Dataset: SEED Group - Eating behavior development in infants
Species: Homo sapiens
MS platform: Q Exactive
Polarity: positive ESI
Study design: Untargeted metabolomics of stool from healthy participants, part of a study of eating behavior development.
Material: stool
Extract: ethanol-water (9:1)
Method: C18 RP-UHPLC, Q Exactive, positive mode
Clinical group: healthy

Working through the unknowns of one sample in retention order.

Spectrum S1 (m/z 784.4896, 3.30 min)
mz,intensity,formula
177.112,13,C8H17O4+ (*CCOCCOCCOCCO)
175.096,3,
133.086,55,
131.070,5,C6H11O3+
117.091,2,
90.063,2,
89.060,100,C4H9O2+ (*CCOCCO)
87.044,20,C4H7O2+
73.065,3,
Interpretation: [M+NH4]+ of C34H70O18, probably HO-PEG17-OH, OCCOCCOCCOCCOCCOCCOCCOCCOCCOCCOCCOCCOCCOCCOCCOCCOCCO. Likely class: Organooxygen compounds. Estimated probability 0.87.
Chance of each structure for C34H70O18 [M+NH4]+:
- 0.87 HO-PEG17-OH, OCCOCCOCCOCCOCCOCCOCCOCCOCCOCCOCCOCCOCCOCCOCCOCCOCCO
- 0.13 other

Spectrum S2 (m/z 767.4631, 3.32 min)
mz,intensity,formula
447.347,3,
177.112,10,C8H17O4+ (*CCOCCOCCOCCO)
175.096,3,
133.086,52,
131.070,5,C6H11O3+
117.091,3,
107.070,2,
89.060,100,C4H9O2+ (*CCOCCO)
87.044,22,C4H7O2+
81.034,2,
73.065,3,
Interpretation: [M+H]+ of C34H70O18, probably HO-PEG17-OH, OCCOCCOCCOCCOCCOCCOCCOCCOCCOCCOCCOCCOCCOCCOCCOCCOCCO. Likely class: Organooxygen compounds. Estimated probability 0.80.
Chance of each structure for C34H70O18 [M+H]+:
- 0.80 HO-PEG17-OH, OCCOCCOCCOCCOCCOCCOCCOCCOCCOCCOCCOCCOCCOCCOCCOCCOCCO
- 0.20 other

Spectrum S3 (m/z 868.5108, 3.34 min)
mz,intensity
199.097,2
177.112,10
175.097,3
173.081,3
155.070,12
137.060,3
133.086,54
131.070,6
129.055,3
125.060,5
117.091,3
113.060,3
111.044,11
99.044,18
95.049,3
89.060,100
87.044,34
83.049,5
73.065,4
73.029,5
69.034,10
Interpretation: Fragments with one fitting formula: 155.070 C8H11O3+, 131.070 C6H11O3+, 125.060 C7H9O2+, 111.044 C6H7O2+, 99.044 C5H7O2+, 89.060 C4H9O2+, 87.044 C4H7O2+, 83.049 C5H7O+, 69.034 C4H5O+. Commonly read as 89.060 (polyethylene glycol unit), though other structures fit.

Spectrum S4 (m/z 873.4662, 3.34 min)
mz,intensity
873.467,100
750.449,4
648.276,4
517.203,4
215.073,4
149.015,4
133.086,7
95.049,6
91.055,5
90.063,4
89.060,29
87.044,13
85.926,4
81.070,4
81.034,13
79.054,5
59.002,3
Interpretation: Fragments with one fitting formula: 95.049 C6H7O+, 91.055 C7H7+, 89.060 C4H9O2+, 87.044 C4H7O2+, 81.070 C6H9+, 81.034 C5H5O+, 79.054 C6H7+. Commonly read as 91.055 (benzyl or tropylium), 89.060 (polyethylene glycol unit), though other structures fit.

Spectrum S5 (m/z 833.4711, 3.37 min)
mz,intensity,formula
833.472,100,precursor
133.086,3,
95.049,2,C6H7O+
91.055,2,C7H7+
89.059,11,C4H9O2+
89.054,2,
83.977,1,
81.034,3,C5H5O+
79.054,2,C6H7+
68.056,1,
67.883,1,
Interpretation: Tentatively OCCOCCOCCOCCOCCOCCOCCOCCOCCOCCOCCOCCOCCOCCOCCOCCOCCOCCO (C36H74O19, [M+Na]+). Likely class: Organooxygen compounds. This ion alone may not settle the call. Estimated probability 0.64.

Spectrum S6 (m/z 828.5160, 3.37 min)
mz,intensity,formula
177.112,11,C8H17O4+ (*CCOCCOCCOCCO)
175.096,3,
133.086,51,
131.070,5,C6H11O3+
117.091,2,
89.060,100,C4H9O2+ (*CCOCCO)
87.044,22,C4H7O2+
73.065,3,
Interpretation: [M+NH4]+ of C36H74O19, probably OCCOCCOCCOCCOCCOCCOCCOCCOCCOCCOCCOCCOCCOCCOCCOCCOCCOCCO. Likely class: Organooxygen compounds. Estimated probability 0.70.
Chance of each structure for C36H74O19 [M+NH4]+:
- 0.70 OCCOCCOCCOCCOCCOCCOCCOCCOCCOCCOCCOCCOCCOCCOCCOCCOCCOCCO
- 0.30 other

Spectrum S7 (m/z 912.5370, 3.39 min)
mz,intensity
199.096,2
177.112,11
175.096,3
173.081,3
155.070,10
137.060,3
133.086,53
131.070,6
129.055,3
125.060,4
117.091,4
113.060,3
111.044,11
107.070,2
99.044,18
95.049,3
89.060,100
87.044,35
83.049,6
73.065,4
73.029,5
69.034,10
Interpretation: Fragments with one fitting formula: 155.070 C8H11O3+, 131.070 C6H11O3+, 111.044 C6H7O2+, 99.044 C5H7O2+, 89.060 C4H9O2+, 87.044 C4H7O2+, 83.049 C5H7O+, 69.034 C4H5O+. Commonly read as 89.060 (polyethylene glycol unit), though other structures fit.

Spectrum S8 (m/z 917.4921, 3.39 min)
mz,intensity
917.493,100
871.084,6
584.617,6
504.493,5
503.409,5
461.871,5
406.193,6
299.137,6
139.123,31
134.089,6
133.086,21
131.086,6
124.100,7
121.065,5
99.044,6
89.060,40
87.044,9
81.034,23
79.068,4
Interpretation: Fragments with one fitting formula: 139.123 C8H15N2+, 131.086 C10H11+, 121.065 C8H9O+, 99.044 C5H7O2+, 89.060 C4H9O2+, 87.044 C4H7O2+, 81.034 C5H5O+. Commonly read as 89.060 (polyethylene glycol unit), though other structures fit.

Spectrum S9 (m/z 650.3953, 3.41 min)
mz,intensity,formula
219.123,2,
177.112,3,
133.086,15,
131.070,5,C6H11O3+
89.060,28,C4H9O2+
87.044,100,C4H7O2+
Interpretation: [M+NH4]+ of C28H56O15, probably CC(=O)OCCOCCOCCOCCOCCOCCOCCOCCOCCOCCOCCOCCOCCO. Likely class: Carboxylic acids and derivatives. Estimated probability 0.75.
Chance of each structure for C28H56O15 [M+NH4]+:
- 0.75 CC(=O)OCCOCCOCCOCCOCCOCCOCCOCCOCCOCCOCCOCCOCCO
- 0.25 other

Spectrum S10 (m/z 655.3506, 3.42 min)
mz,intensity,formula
655.351,100,precursor
595.332,2,
177.112,1,
155.070,1,
133.086,7,
111.044,1,C6H7O2+
95.049,1,
89.060,17,C4H9O2+
87.044,5,C4H7O2+
83.049,1,
81.034,1,
73.029,1,C3H5O2+
Interpretation: Ion C28H56NaO15+, likely [M+Na]+ of C28H56O15; structure open. This ion alone may not settle the call. Estimated probability 0.87.

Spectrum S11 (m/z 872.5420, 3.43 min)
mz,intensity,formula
177.112,11,C8H17O4+ (*CCOCCOCCOCCO)
175.096,3,
133.086,52,
131.070,5,C6H11O3+
117.091,2,
89.060,100,C4H9O2+ (*CCOCCO)
87.044,24,C4H7O2+
73.065,3,
Interpretation: [M+NH4]+ of C38H78O20, probably OCCOCCOCCOCCOCCOCCOCCOCCOCCOCCOCCOCCOCCOCCOCCOCCOCCOCCOCCO. Likely class: Organooxygen compounds. Estimated probability 0.73.
Chance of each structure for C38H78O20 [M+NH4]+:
- 0.73 OCCOCCOCCOCCOCCOCCOCCOCCOCCOCCOCCOCCOCCOCCOCCOCCOCCOCCOCCO
- 0.27 other

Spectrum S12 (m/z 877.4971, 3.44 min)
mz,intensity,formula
877.497,100,precursor
465.483,5,
204.086,4,
135.080,5,C9H11O+
133.086,7,
131.085,5,C10H11+
125.060,5,C7H9O2+
121.064,4,C8H9O+
117.070,6,C9H9+
109.065,4,C7H9O+
105.070,9,C8H9+
97.065,5,C6H9O+
95.086,4,C7H11+
95.049,7,C6H7O+
93.070,14,C7H9+
91.054,4,C7H7+
89.060,18,C4H9O2+
87.044,5,C4H7O2+
83.049,6,C5H7O+
81.070,5,C6H9+
81.034,19,C5H5O+
79.054,9,C6H7+
Interpretation: Tentatively OCCOCCOCCOCCOCCOCCOCCOCCOCCOCCOCCOCCOCCOCCOCCOCCOCCOCCOCCO (C38H78O20, [M+Na]+). Likely class: Organooxygen compounds. This ion alone may not settle the call. Estimated probability 0.68.

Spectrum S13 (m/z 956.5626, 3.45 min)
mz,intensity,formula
447.347,2,
177.112,10,C8H17O4+
175.096,3,
173.081,3,
155.070,9,C8H11O3+
137.060,3,
133.086,50,
131.070,6,C6H11O3+
129.055,3,
125.060,5,C7H9O2+
117.091,3,
113.060,3,
111.044,10,C6H7O2+
107.070,2,
99.044,16,C5H7O2+
95.049,4,
89.060,100,C4H9O2+
87.044,34,C4H7O2+
83.049,5,C5H7O+
73.065,4,C4H9O+
73.029,5,C3H5O2+
69.034,10,C4H5O+
Interpretation: Tentative composition C42H86NO22+. Estimated probability 0.56.
Chance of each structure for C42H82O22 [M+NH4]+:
- 0.11 OCCOCCOCCOCCOCCOCCOCCOCCOCCOC1COC2C(OCCOCCOCCOCCOCCOCCOCCOCCOCCO)COC12 (in silico)
- 0.89 other

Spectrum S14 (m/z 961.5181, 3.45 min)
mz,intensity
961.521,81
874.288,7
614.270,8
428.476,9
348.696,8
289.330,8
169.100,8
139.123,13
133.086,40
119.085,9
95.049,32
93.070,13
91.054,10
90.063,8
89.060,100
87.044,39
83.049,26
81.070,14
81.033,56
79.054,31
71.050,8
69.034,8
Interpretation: Fragments with one fitting formula: 169.100 C13H13+, 139.123 C8H15N2+, 119.085 C9H11+, 95.049 C6H7O+, 93.070 C7H9+, 91.054 C7H7+, 89.060 C4H9O2+, 87.044 C4H7O2+, 83.049 C5H7O+, 81.070 C6H9+, 81.033 C5H5O+, 79.054 C6H7+, 71.050 C4H7O+, 69.034 C4H5O+. Commonly read as 89.060 (polyethylene glycol unit), though other structures fit.

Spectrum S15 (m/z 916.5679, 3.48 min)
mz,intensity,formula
177.112,11,C8H17O4+ (*CCOCCOCCOCCO)
175.096,3,
133.086,50,
131.070,5,C6H11O3+
117.091,3,
89.060,100,C4H9O2+ (*CCOCCO)
87.044,25,C4H7O2+
73.065,3,
Interpretation: [M+NH4]+ of C40H82O21, probably OCCOCCOCCOCCOCCOCCOCCOCCOCCOCCOCCOCCOCCOCCOCCOCCOCCOCCOCCOCCO. Likely class: Organooxygen compounds. Estimated probability 0.77.
Chance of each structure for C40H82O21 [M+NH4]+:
- 0.77 OCCOCCOCCOCCOCCOCCOCCOCCOCCOCCOCCOCCOCCOCCOCCOCCOCCOCCOCCOCCO
- 0.23 other

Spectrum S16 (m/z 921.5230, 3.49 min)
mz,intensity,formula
921.525,100,precursor
873.449,5,
760.448,6,
133.086,18,
131.085,19,C10H11+
119.085,7,C9H11+
109.065,5,C7H9O+
107.085,6,C8H11+
107.049,6,C7H7O+
105.070,9,C8H9+
99.044,6,C5H7O2+
97.065,5,C6H9O+
95.085,9,C7H11+
95.049,17,C6H7O+
93.070,16,C7H9+
91.054,6,C7H7+
89.060,41,C4H9O2+
83.049,19,C5H7O+
81.070,9,C6H9+
81.034,44,C5H5O+
79.054,29,C6H7+
67.054,6,C5H7+
Interpretation: Tentatively OCCOCCOCCOCCOCCOCCOCCOCCOCCOCCOCCOCCOCCOCCOCCOCCOCCOCCOCCOCCO (C40H82O21, [M+Na]+). This scan alone may not settle the call. Estimated probability 0.60.
Chance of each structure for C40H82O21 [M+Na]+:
- 0.60 OCCOCCOCCOCCOCCOCCOCCOCCOCCOCCOCCOCCOCCOCCOCCOCCOCCOCCOCCOCCO
- 0.40 other

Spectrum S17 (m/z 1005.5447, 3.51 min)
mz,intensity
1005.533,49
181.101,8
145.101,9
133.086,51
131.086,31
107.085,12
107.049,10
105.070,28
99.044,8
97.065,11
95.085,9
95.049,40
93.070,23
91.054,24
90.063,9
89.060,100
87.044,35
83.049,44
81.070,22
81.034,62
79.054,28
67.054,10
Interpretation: Fragments with one fitting formula: 145.101 C11H13+, 131.086 C10H11+, 107.085 C8H11+, 107.049 C7H7O+, 105.070 C8H9+, 99.044 C5H7O2+, 95.085 C7H11+, 95.049 C6H7O+, 93.070 C7H9+, 91.054 C7H7+, 89.060 C4H9O2+, 87.044 C4H7O2+, 83.049 C5H7O+, 81.070 C6H9+, 81.034 C5H5O+, 79.054 C6H7+, 67.054 C5H7+. Commonly read as 91.054 (benzyl or tropylium), 89.060 (polyethylene glycol unit), though other structures fit.

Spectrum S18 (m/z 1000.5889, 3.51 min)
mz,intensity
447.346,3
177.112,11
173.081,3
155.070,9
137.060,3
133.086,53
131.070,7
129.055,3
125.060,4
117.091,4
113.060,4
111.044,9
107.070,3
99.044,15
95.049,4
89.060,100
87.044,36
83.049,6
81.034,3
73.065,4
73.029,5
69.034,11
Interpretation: Fragments with one fitting formula: 155.070 C8H11O3+, 131.070 C6H11O3+, 99.044 C5H7O2+, 89.060 C4H9O2+, 87.044 C4H7O2+, 83.049 C5H7O+, 69.034 C4H5O+. Commonly read as 89.060 (polyethylene glycol unit), though other structures fit.

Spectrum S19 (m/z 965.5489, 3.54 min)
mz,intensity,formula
965.549,100,precursor
149.097,12,C10H13O+
138.055,25,
133.101,22,
133.086,33,
131.085,39,C10H11+
117.070,15,C9H9+
109.065,13,C7H9O+
107.049,15,C7H7O+
105.070,31,C8H9+
97.065,25,C6H9O+
95.086,12,C7H11+
95.049,52,C6H7O+
93.070,33,C7H9+
91.054,32,C7H7+
89.060,80,C4H9O2+
87.044,29,C4H7O2+
83.049,44,C5H7O+
81.070,34,C6H9+
81.034,97,C5H5O+
79.054,60,C6H7+
67.055,15,C5H7+
Interpretation: Ion C44H85O22+, likely [2M+H]+ of C22H42O11; structure open. This ion alone may not settle the call. Estimated probability 0.81.

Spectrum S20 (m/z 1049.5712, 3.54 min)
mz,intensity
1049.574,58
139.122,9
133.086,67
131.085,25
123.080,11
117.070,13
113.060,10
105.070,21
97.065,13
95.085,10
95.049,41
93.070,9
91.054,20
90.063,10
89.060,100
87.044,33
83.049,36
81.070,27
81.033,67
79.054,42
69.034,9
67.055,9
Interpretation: Fragments with one fitting formula: 139.122 C8H15N2+, 131.085 C10H11+, 123.080 C8H11O+, 117.070 C9H9+, 113.060 C6H9O2+, 105.070 C8H9+, 95.085 C7H11+, 95.049 C6H7O+, 93.070 C7H9+, 91.054 C7H7+, 89.060 C4H9O2+, 87.044 C4H7O2+, 83.049 C5H7O+, 81.070 C6H9+, 81.033 C5H5O+, 79.054 C6H7+, 69.034 C4H5O+, 67.055 C5H7+. Commonly read as 91.054 (benzyl or tropylium), 89.060 (polyethylene glycol unit), though other structures fit.

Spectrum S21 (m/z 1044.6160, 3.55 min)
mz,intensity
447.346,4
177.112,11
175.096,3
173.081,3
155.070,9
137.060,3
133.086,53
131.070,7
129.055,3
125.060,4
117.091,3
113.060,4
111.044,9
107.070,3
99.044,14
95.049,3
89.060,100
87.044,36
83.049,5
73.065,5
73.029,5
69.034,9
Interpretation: Fragments with one fitting formula: 131.070 C6H11O3+, 111.044 C6H7O2+, 99.044 C5H7O2+, 89.060 C4H9O2+, 87.044 C4H7O2+, 69.034 C4H5O+. Commonly read as 89.060 (polyethylene glycol unit), though other structures fit.

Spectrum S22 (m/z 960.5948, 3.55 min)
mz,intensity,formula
447.346,4,
177.112,11,C8H17O4+ (*CCOCCOCCOCCO)
175.097,3,
133.086,56,
131.085,2,
131.070,7,C6H11O3+
117.091,3,
113.060,2,
107.070,2,
95.049,3,
90.063,2,
89.060,100,C4H9O2+ (*CCOCCO)
87.044,29,C4H7O2+
83.049,2,
81.034,5,C5H5O+
79.054,3,
73.065,3,
73.029,2,
Interpretation: [M+NH4]+ of C42H86O22, probably OCCOCCOCCOCCOCCOCCOCCOCCOCCOCCOCCOCCOCCOCCOCCOCCOCCOCCOCCOCCOCCO. Likely class: Organooxygen compounds. This scan alone may not settle the call. Estimated probability 0.72.
Chance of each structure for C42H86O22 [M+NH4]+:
- 0.72 OCCOCCOCCOCCOCCOCCOCCOCCOCCOCCOCCOCCOCCOCCOCCOCCOCCOCCOCCOCCOCCO
- 0.28 other
